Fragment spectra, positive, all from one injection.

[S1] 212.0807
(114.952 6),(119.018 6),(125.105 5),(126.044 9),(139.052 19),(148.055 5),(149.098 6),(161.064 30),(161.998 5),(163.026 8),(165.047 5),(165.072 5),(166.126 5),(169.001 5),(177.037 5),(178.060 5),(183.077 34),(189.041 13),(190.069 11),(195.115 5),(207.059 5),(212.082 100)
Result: Best ion formula, uncertain: C12H10N3O+. A better scan would help confirm this. Much of the strong signal is not assigned to this ion. It comes off at 152 s.

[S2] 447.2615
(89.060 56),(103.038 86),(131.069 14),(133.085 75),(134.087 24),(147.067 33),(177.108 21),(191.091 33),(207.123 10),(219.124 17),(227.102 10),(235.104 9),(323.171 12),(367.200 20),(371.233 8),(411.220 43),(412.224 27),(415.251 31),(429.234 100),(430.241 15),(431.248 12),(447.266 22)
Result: Mass differences fit H2O + NH3 to 412.224. By mass alone: 103.038 C4H7O3+, 89.060 C4H9O2+. No formula scored well. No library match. It comes off at 156 s.

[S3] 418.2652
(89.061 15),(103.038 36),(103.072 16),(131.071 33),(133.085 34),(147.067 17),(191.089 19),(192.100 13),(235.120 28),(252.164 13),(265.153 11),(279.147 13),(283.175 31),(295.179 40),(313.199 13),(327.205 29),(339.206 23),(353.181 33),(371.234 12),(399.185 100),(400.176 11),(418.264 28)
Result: By mass alone: 103.038 C4H7O3+. No formula scored well. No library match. It comes off at 154 s.

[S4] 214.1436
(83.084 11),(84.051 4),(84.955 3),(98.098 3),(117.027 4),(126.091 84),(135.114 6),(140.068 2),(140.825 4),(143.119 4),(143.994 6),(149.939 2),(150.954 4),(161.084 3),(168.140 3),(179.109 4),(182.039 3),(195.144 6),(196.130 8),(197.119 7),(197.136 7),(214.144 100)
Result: Ion formula C11H20NO3+; adduct and structure open. A better scan would help confirm this. Estimated probability 0.98. It comes off at 166 s.
Annotated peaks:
- m/z 214.144 C11H20NO3+ precursor
- m/z 126.091 C7H12NO+ (C4H8O2 lost)

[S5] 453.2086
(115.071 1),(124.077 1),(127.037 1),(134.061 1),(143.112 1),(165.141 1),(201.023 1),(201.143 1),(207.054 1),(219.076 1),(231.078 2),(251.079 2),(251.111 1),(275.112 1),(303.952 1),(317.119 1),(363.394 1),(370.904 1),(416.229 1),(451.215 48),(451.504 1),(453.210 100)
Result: Ion formula C18H38KO10+; adduct and structure open. Another ion of the same compound would help confirm this. It comes off at 157 s.

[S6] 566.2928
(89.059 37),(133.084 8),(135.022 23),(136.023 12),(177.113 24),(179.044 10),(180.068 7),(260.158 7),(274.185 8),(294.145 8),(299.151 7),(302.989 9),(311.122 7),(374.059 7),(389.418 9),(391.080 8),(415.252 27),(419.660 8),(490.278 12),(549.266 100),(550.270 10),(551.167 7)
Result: Mass differences fit NH3 to 549.266. By mass alone: 89.059 C4H9O2+. No formula scored well. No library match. It comes off at 154 s.

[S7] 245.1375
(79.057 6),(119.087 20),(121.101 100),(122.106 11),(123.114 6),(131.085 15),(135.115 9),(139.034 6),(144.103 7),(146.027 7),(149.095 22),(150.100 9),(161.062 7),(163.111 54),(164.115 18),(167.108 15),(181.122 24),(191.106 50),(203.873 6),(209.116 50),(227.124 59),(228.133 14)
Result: Best ion formula, uncertain: C12H21O5+. A better scan would help confirm this. Estimated probability 0.86. It comes off at 160 s.
Annotated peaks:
- m/z 209.116 C12H17O3+ (2 H2O lost)
- m/z 191.106 C12H15O2+ (3 H2O lost)
- m/z 181.122 C11H17O2+ (CH2O2 + H2O lost)
- m/z 163.111 C11H15O+ (CH6O4 lost)
- m/z 131.085 C10H11+
- m/z 121.101 C9H13+

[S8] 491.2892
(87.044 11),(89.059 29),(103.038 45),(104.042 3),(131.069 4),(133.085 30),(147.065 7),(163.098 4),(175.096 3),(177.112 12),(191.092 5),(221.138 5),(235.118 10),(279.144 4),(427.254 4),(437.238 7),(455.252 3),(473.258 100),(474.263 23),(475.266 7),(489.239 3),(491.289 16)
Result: Best ion formula, uncertain: C28H44O5P+. The call may need more than this one scan. It comes off at 165 s.

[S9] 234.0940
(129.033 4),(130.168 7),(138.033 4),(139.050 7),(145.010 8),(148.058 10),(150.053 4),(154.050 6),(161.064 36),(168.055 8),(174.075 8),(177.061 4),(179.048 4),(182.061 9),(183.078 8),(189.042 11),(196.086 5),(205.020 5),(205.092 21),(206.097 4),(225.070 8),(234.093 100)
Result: By mass alone: 139.050 C6H7N2O2+. No formula scored well. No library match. It comes off at 159 s.

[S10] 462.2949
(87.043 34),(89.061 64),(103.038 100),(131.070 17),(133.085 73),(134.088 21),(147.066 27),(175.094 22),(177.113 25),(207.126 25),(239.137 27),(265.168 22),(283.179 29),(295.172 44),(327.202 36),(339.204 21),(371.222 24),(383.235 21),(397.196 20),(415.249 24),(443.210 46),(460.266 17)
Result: By mass alone: 103.038 C4H7O3+, 89.061 C4H9O2+, 87.043 C4H7O2+. No formula scored well. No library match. It comes off at 161 s.

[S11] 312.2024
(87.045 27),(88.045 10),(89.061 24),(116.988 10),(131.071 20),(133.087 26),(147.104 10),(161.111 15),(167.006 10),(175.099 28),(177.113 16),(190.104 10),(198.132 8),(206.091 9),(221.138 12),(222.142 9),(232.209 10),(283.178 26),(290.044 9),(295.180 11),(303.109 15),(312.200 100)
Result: Best ion formula, uncertain: C13H30NO7+. A better scan would help confirm this. It comes off at 156 s.

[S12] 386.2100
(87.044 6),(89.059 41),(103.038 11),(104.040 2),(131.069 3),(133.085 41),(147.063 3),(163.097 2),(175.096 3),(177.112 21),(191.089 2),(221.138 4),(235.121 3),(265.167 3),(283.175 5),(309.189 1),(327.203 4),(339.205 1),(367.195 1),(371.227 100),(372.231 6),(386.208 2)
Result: Probably not a sample metabolite as such: magnesium adduct ion, MgC13H34N2O9+. A better scan would help confirm this. Estimated probability 0.64. It comes off at 153 s.

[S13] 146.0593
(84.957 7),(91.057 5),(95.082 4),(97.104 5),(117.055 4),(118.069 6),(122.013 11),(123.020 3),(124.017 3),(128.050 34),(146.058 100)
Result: Ion formula C9H8NO+; adduct and structure open. A better scan would help confirm this. It comes off at 148 s.

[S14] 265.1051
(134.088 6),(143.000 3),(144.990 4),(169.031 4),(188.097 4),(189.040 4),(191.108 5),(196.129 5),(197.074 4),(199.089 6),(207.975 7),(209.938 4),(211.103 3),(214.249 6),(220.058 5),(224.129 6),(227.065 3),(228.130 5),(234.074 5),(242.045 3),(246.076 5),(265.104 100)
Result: Ion formula C12H18NaO5+; adduct and structure open. Another ion of the same compound would help confirm this. It comes off at 162 s.

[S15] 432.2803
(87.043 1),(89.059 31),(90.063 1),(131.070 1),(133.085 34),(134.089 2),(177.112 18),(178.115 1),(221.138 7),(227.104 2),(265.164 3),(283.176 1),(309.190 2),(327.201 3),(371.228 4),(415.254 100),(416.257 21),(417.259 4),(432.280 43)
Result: Likely Nonaethylene glycol, OCCOCCOCCOCCOCCOCCOCCOCCOCCO (C18H38O10, [M+NH4]+). Estimated probability 0.87. It comes off at 157 s.
Annotated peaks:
- m/z 432.280 C18H42NO10+ precursor
- m/z 415.254 C18H39O10+ (NH3 lost)
- m/z 221.138 C10H21O5+ from *CCOCCOCCOCCOCCO
- m/z 177.112 C8H17O4+ from *CCOCCOCCOCCO
- m/z 133.085 C6H13O3+ from *CCOCCOCCO
- m/z 89.059 C4H9O2+ from *CCOCCO
Chance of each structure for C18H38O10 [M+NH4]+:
- Nonaethylene glycol, OCCOCCOCCOCCOCCOCCOCCOCCOCCO 0.87
- none of these 0.13

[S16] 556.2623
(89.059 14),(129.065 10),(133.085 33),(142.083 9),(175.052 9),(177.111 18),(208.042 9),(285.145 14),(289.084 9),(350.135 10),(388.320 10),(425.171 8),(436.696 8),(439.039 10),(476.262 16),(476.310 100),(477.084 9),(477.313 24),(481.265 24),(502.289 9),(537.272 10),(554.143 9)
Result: Best ion formula, uncertain: C20H46NO14S+. The call may need more than this one scan. It comes off at 153 s.

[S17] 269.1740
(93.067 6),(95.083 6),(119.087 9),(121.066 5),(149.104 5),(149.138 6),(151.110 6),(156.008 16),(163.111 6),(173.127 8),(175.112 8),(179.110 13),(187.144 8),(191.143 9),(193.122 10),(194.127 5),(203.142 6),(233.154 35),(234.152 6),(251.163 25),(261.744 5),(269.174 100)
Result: Ion formula C15H25O4+; adduct and structure open. It comes off at 148 s.

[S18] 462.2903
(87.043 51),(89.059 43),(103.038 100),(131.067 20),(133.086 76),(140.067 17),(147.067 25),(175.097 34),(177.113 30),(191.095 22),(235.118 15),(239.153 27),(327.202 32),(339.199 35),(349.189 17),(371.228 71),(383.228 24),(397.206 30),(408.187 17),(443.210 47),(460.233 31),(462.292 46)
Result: Best ion formula, uncertain: C19H44NO11+. A better scan would help confirm this. Estimated probability 0.88. It comes off at 161 s.
Annotated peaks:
- m/z 462.292 C19H44NO11+ precursor
- m/z 383.228 C17H35O9+ (C2H9NO2 lost)
- m/z 371.228 C16H35O9+ (C3H9NO2 lost)
- m/z 327.202 C14H31O8+
- m/z 235.118 C10H19O6+
- m/z 191.095 C11H13NO2+•
- m/z 177.113 C8H17O4+
- m/z 175.097 C8H15O4+
- m/z 133.086 C6H13O3+
- m/z 103.038 C4H7O3+
- m/z 89.059 C4H9O2+
- m/z 87.043 C4H7O2+

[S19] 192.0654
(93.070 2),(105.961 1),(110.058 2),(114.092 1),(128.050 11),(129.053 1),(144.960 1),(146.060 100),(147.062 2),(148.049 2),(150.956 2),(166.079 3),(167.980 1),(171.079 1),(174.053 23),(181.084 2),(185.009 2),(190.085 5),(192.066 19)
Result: Tentatively (2-oxo-2,3-dihydro-1H-indol-3-yl)acetic acid, O=C(O)CC1C(O)=Nc2ccccc21 (C10H9NO3, [M+H]+). A better scan would help confirm this. Estimated probability 0.57. It comes off at 147 s.
Annotated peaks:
- m/z 192.066 C10H10NO3+ precursor
- m/z 146.060 C9H8NO+ (CH2O2 lost)
- m/z 128.050 C9H6N+ (CH2O2 + H2O lost)
Chance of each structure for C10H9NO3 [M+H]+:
- (2-oxo-2,3-dihydro-1H-indol-3-yl)acetic acid, O=C(O)CC1C(O)=Nc2ccccc21 0.57
- 5-hydroxyindole-3-acetic acid, O=C(O)Cc1c[nH]c2ccc(O)cc12 0.04
- none of these 0.39

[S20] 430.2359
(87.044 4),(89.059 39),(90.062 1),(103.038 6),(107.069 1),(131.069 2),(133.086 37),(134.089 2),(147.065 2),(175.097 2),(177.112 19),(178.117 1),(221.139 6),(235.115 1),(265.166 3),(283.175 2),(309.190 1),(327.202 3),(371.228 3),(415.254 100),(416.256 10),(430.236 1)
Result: By mass alone: 103.038 C4H7O3+, 89.059 C4H9O2+. No formula scored well. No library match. It comes off at 159 s.

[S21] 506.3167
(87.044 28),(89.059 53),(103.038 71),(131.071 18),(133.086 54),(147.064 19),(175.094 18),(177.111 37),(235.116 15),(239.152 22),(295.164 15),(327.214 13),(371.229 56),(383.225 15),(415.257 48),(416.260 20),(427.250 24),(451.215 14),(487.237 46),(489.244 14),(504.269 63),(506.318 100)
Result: Best ion formula, uncertain: C21H48NO12+. A better scan would help confirm this. Estimated probability 0.85. It comes off at 166 s.
Annotated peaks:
- m/z 506.318 C21H48NO12+ precursor
- m/z 427.250 C19H39O10+ (C2H9NO2 lost)
- m/z 415.257 C21H37NO7+•
- m/z 327.214 C18H31O5+
- m/z 239.152 C13H21NO3+•
- m/z 235.116 C10H19O6+
- m/z 177.111 C8H17O4+
- m/z 147.064 C6H11O4+
- m/z 133.086 C6H13O3+
- m/z 131.071 C6H11O3+
- m/z 89.059 C4H9O2+
- m/z 87.044 C4H7O2+

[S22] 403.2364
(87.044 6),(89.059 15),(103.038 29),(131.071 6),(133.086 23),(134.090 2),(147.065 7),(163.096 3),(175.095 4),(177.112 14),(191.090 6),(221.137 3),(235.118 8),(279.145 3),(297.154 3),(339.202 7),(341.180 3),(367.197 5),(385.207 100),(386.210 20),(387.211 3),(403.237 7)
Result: Probably not a sample metabolite as such: magnesium adduct ion, MgC14H36N4O6Na+. Estimated probability 0.73. It comes off at 152 s.

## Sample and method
Organism or sample type: Homo sapiens
MS platform: maXis impact HD
Extract: 90% ethanol-water
Material: stool (fecal swab)
Method: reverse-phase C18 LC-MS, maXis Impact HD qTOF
Study: American Gut Phase 1 - Metabolomics
MassIVE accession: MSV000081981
